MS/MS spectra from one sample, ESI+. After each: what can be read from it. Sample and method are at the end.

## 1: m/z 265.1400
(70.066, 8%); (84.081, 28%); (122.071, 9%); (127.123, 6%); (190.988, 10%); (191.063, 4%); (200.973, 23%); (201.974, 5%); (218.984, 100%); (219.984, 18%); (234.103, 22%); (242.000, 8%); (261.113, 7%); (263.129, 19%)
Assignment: By mass alone: 127.123 C7H15N2+, 122.071 C6H8N3+, 84.081 C5H10N+, 70.066 C4H8N+. RT 0.2 min.

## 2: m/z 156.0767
(70.065, 1%); (72.081, 5%) "C4H10N+ (loss of C2N2O2)"; (74.097, 32%); (83.060, 4%); (85.076, 6%) "C4H9N2+ (loss of C2HNO2)"; (93.045, 2%); (95.060, 7%) "C5H7N2+ (loss of CH3NO2)"; (96.969, 3%); (110.071, 100%) "C5H8N3+ histidine immonium"; (111.075, 3%); (112.052, 7%); (130.063, 19%); (156.077, 16%) "C6H10N3O2+ (precursor)"
Assignment: Likely histidine, NC(Cc1c[nH]cn1)C(=O)O (C6H9N3O2, [M+H]+). Likely class: Carboxylic acids and derivatives. (p = 0.89). RT 0.2 min.
Chance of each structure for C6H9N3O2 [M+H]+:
histidine, NC(Cc1c[nH]cn1)C(=O)O: 0.89
not listed: 0.11

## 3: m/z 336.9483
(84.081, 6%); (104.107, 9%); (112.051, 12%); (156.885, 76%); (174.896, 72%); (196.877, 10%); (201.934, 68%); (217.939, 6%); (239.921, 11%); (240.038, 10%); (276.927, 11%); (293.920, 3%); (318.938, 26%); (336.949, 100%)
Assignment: Reads as inorganic or metal-containing ion. (p = 0.80). RT 0.3 min.

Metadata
Sample origin: Mus musculus
MS platform: Q Exactive
Preparation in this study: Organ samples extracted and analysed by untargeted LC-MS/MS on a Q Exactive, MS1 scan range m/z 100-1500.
This injection: material: thymus; sex: female
Data set: ABX 3D Mouse Plates 22-28
